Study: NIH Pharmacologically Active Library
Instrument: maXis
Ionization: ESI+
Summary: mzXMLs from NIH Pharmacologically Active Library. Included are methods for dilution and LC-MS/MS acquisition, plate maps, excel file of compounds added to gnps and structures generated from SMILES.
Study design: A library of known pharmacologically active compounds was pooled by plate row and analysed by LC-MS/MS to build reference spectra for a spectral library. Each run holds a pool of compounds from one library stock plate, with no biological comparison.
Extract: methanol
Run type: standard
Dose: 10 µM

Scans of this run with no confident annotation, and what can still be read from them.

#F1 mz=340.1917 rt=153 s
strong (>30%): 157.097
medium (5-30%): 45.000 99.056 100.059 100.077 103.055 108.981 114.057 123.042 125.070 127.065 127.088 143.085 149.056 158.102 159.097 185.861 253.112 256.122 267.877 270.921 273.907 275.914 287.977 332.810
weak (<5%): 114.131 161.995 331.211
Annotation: [M+H]+ of C16H25N3O5; best candidate, uncertain: Xamoterol, O=C(NCCNCC(O)COc1ccc(O)cc1)N1CCOCC1.
Ranked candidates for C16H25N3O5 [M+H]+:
- Xamoterol, O=C(NCCNCC(O)COc1ccc(O)cc1)N1CCOCC1: 58%
- none of these: 42%

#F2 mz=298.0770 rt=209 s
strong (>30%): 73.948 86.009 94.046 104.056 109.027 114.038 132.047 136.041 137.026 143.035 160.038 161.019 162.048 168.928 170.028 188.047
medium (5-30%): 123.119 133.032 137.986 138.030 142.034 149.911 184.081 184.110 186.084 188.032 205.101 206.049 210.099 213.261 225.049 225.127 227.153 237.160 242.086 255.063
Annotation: Ion formula probably C15H18Cl2NO+. May be an in-source fragment. Much of the strong signal is not assigned to this ion.

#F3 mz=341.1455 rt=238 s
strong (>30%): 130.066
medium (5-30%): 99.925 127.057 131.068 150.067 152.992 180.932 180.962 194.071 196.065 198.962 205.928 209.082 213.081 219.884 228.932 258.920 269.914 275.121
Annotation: Ion formula probably C20H22ClN2O+. A better scan would help confirm this. Much of the strong signal is not assigned to this ion.

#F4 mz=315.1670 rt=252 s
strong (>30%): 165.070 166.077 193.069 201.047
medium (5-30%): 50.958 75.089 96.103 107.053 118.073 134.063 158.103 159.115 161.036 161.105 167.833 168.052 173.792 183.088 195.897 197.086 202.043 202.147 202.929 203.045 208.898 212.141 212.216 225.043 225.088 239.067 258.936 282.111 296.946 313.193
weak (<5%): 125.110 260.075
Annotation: Likely calcium adduct ion: CaC18H27O2+. A better scan would help confirm this.

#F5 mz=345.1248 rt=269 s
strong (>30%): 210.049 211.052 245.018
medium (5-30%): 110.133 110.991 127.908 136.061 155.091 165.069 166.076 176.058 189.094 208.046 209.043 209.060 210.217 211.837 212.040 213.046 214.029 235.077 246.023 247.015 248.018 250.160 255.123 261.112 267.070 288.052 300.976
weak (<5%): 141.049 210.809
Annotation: Ion formula probably C19H18N2NaO3+. Another ion of the same compound would help confirm this. Much of the strong signal is not assigned to this ion.

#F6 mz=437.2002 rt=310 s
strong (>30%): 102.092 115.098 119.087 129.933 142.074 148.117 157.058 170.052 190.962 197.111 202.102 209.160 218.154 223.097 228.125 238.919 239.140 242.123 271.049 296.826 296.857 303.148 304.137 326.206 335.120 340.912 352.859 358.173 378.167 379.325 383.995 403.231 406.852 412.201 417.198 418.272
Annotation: Ion formula probably C24H31ClN2NaO2+. Another ion of the same compound would help confirm this.

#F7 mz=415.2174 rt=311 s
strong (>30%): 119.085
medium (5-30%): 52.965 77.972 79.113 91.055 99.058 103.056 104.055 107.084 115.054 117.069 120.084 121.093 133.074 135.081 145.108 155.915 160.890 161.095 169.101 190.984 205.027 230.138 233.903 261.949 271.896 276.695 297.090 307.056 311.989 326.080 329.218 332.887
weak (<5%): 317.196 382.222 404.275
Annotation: Ion formula probably C24H32ClN2O2+. A better scan would help confirm this.

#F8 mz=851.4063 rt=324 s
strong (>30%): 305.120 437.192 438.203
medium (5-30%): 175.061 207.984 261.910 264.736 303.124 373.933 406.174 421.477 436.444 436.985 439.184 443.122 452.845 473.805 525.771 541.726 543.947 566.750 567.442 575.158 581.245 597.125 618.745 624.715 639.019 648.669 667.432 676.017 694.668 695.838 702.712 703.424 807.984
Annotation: Ion formula probably C48H60NaO12+. A better scan would help confirm this. Much of the strong signal is not assigned to this ion.

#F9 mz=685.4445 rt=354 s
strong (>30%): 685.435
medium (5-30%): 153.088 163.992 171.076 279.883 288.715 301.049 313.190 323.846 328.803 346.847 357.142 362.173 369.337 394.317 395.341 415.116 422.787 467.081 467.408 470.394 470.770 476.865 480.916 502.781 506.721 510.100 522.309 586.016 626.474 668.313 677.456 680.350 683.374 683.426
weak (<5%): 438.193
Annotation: Ion formula probably C42H63NaO4P+. Another ion of the same compound would help confirm this.

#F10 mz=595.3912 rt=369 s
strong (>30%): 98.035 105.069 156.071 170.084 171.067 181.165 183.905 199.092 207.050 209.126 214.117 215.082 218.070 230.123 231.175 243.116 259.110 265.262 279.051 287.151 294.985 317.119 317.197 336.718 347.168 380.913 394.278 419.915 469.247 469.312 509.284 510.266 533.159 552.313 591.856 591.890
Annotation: Ion formula probably C33H55O9+. A better scan would help confirm this.

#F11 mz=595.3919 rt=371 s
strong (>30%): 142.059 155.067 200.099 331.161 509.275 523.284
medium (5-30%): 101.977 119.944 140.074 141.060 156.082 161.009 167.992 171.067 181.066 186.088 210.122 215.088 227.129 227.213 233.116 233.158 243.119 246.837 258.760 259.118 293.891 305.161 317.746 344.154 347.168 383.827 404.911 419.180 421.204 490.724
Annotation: Ion formula probably C33H55O9+. A better scan would help confirm this.

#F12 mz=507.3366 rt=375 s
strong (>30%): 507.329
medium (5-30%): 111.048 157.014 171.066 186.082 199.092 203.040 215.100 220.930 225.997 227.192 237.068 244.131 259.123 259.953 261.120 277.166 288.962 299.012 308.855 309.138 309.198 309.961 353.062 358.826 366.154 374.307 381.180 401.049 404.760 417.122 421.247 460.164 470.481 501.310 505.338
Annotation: Ion formula probably C29H47O7+. A better scan would help confirm this.

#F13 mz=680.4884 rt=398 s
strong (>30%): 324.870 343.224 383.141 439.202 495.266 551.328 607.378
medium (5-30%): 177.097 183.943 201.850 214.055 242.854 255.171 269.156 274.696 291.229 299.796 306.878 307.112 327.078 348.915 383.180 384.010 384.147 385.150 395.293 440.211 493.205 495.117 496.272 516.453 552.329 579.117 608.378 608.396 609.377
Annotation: Ion formula probably C42H67NO4P+. Another ion of the same compound would help confirm this.

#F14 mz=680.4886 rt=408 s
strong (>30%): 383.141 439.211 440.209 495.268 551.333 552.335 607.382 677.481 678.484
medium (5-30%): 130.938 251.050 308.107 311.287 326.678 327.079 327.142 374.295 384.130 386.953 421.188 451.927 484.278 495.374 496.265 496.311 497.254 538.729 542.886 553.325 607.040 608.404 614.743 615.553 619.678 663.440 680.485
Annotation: Ion formula probably C42H67NO4P+. Another ion of the same compound would help confirm this.

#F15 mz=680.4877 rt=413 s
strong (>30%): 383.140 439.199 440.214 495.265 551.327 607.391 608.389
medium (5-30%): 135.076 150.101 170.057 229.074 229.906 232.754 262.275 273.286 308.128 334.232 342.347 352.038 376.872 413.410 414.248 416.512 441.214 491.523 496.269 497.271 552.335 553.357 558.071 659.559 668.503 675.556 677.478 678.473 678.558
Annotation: Ion formula probably C42H67NO4P+. Another ion of the same compound would help confirm this.
